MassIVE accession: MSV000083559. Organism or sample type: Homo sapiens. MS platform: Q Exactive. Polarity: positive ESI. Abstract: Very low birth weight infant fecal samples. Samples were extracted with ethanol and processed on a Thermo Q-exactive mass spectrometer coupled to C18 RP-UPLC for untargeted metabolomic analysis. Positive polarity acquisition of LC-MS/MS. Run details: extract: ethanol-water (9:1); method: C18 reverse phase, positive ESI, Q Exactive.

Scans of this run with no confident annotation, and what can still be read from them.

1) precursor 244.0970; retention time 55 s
95.086 57
99.044 36 C5H7O2+
103.961 32
107.085 40 C8H11+
107.981 26
125.096 45
126.091 32
166.171 29
182.950 31
198.091 322 C13H12NO+
198.988 35
220.907 102
226.087 164 C14H12NO2+
230.220 27
244.097 999 precursor
Annotation: Ion C14H14NO3+, likely [M+H]+ of C14H13NO3; structure open. Confidence 0.78.

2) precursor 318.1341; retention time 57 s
73.029 32 C3H5O2+
92.914 29
149.060 133 C9H9O2+
150.064 127
151.065 56
163.100 170 C10H13NO+•
188.798 29
214.763 45
217.792 32
244.061 40 C13H10NO4+
262.105 40
266.850 34
272.092 519 C15H14NO4+
273.095 41
290.102 599 C15H16NO5+
291.107 69
318.134 999 precursor
Annotation: Ion C17H20NO5+, likely [M+H]+ of C17H19NO5; structure open. A better scan would help confirm this. Confidence 0.81.

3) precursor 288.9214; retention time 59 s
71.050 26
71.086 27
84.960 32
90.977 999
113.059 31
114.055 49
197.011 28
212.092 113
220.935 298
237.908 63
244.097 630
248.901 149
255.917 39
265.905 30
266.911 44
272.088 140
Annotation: Likely inorganic or metal-containing ion. A better scan would help confirm this. Confidence 0.76.

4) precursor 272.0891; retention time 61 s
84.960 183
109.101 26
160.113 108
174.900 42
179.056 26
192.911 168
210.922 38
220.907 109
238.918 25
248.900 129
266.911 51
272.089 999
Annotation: Likely inorganic or metal-containing ion. Confidence 0.80.

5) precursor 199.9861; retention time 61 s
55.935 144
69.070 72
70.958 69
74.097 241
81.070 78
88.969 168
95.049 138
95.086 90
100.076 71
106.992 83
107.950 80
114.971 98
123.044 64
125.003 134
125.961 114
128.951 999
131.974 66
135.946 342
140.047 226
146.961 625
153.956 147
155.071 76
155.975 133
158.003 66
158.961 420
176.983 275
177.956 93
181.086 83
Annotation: Likely inorganic or metal-containing ion. Confidence 0.80.

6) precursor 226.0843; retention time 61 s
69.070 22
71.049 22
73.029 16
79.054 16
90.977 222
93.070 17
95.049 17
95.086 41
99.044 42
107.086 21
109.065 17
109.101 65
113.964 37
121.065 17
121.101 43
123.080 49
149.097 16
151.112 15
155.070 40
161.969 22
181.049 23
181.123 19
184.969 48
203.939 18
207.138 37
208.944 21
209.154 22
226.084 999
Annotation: Tentative composition C12H13NNaO2+. Another ion of the same compound would help confirm this.

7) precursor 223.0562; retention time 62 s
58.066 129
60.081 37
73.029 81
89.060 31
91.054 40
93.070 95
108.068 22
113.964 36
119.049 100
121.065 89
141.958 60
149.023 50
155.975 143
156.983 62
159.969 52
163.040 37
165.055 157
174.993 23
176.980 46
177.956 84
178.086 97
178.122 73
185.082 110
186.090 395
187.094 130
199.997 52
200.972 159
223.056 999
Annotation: Small ions: 93.070 C7H9+, 91.054 C7H7+, 89.060 C4H9O2+, 73.029 C3H5O2+.

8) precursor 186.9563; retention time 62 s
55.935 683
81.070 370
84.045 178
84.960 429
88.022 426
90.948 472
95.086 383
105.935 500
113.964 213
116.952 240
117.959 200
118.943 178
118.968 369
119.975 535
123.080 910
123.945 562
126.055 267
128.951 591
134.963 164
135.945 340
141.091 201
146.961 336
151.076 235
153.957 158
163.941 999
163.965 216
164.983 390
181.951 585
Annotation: Likely inorganic or metal-containing ion. Confidence 0.80.

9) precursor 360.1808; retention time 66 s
59.971 28
90.907 35
105.033 329 C7H5O+
108.848 34
144.077 35
149.060 265 C9H9O2+
163.075 999 C10H11O2+
164.080 56
268.216 35
312.335 35
Annotation: Tentatively Di(propylene glycol) dibenzoate, CC(COCC(C)OC(=O)c1ccccc1)OC(=O)c1ccccc1 (C20H22O5, [M+NH4]+). Class: Benzene and substituted derivatives. Confidence 0.61.
Ranked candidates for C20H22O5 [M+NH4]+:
  Di(propylene glycol) dibenzoate, CC(COCC(C)OC(=O)c1ccccc1)OC(=O)c1ccccc1: 61%
  2-(2-benzoyloxypropoxy)propyl benzoate, CC(COC(=O)c1ccccc1)OCC(C)OC(=O)c1ccccc1: 14%
  2-(1-benzoyloxypropan-2-yloxy)propyl benzoate, CC(COC(=O)c1ccccc1)OC(C)COC(=O)c1ccccc1: 6%
  3-(3-benzoyloxypropoxy)propyl benzoate, O=C(OCCCOCCCOC(=O)c1ccccc1)c1ccccc1: 4%
  not listed: 15%

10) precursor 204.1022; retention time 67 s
176.107 230 C11H14NO+
177.110 29
204.102 999 precursor
Annotation: Tentative composition C12H14NO2+. Confidence 0.87.

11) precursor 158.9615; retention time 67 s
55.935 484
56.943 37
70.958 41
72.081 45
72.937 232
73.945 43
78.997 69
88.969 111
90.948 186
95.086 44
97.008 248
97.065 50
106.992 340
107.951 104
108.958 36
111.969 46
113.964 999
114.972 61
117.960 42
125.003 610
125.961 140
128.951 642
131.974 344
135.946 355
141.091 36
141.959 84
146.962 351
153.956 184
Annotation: Likely inorganic or metal-containing ion. Confidence 0.80.

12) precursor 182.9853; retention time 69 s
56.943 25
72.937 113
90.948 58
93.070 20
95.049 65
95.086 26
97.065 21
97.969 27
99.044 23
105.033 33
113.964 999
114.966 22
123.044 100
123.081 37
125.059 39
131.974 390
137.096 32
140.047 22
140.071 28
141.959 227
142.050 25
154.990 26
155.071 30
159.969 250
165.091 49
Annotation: Likely inorganic or metal-containing ion. Confidence 0.80.

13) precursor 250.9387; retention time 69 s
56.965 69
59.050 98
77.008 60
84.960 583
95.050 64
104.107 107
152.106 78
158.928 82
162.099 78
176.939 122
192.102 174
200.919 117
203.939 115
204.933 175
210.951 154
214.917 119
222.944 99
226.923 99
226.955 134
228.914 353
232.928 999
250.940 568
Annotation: Likely inorganic or metal-containing ion. Confidence 0.80.

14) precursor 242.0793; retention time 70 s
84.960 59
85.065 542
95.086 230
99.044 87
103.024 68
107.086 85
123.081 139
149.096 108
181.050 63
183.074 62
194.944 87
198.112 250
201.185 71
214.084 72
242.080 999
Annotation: Losses from the precursor: CO to 214.084. Small ions: 107.086 C8H11+, 95.086 C7H11+.

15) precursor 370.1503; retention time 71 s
73.047 267
89.060 39
90.977 40
91.058 700
124.112 26
129.055 29
133.086 32
151.099 128 C9H13NO+•
169.110 183
173.120 56
192.102 116 C11H14NO2+
218.118 110 C13H16NO2+
220.098 34
244.098 51 C14H14NO3+
262.144 177 C15H20NO3+
264.158 229 C15H22NO3+
268.978 67
282.171 62 C15H24NO4+
285.009 294
290.140 35
299.062 39
308.148 253 C16H22NO5+
309.151 39
326.159 999 C16H24NO6+
327.164 130
355.070 313
370.150 359 precursor
Annotation: Tentative composition C17H24NO8+. The call may need more than this one scan. Confidence 0.61.

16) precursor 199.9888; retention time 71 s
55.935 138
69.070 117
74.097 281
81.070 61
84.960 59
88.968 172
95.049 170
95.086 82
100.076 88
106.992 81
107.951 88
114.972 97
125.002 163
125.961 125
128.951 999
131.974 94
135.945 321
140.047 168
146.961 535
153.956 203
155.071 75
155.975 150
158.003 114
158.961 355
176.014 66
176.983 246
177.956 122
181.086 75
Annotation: Likely inorganic or metal-containing ion. Confidence 0.80.

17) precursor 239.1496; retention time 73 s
59.050 304 C3H7O+
73.029 26
81.070 24
89.060 999 C4H9O2+
90.063 42
90.977 26
95.086 28
105.034 582 C7H5O+
106.037 69
107.070 30
117.091 28
133.086 391 C6H13O3+
146.044 21
149.060 80
163.076 561
164.079 77
177.112 36
192.102 30
195.123 152 C8H19O5+
209.112 28
220.097 126
222.112 20
239.147 38 precursor
Annotation: Tentatively pentaethylene glycol, OCCOCCOCCOCCOCCO (C10H22O6, [M+H]+). Class: Organooxygen compounds. Confidence 0.53.
Ranked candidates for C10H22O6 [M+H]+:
  pentaethylene glycol, OCCOCCOCCOCCOCCO: 53%
  not listed: 47%

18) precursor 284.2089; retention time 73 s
71.086 68 C5H11+
72.004 32
81.070 59 C6H9+
89.060 999 C4H9O2+
95.085 60 C7H11+
102.001 37
123.080 48 C8H11O+
133.086 509 C6H13O3+
163.075 44
177.112 165
239.092 45
239.149 807 C10H23O6+
240.154 57
241.813 38
253.086 65
265.144 57
Annotation: Tentatively 3,6,9,12,15-Pentaoxaheptadecan-1-ol, CCOCCOCCOCCOCCOCCO (C12H26O6, [M+NH4]+). Class: Organooxygen compounds. Confidence 0.53.
Ranked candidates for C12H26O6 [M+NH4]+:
  3,6,9,12,15-Pentaoxaheptadecan-1-ol, CCOCCOCCOCCOCCOCCO: 53%
  not listed: 47%

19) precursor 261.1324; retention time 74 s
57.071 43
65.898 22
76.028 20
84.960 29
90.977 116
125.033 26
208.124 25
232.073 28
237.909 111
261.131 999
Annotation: Ion formula C10H22NaO6+; adduct and structure open. Another ion of the same compound would help confirm this.
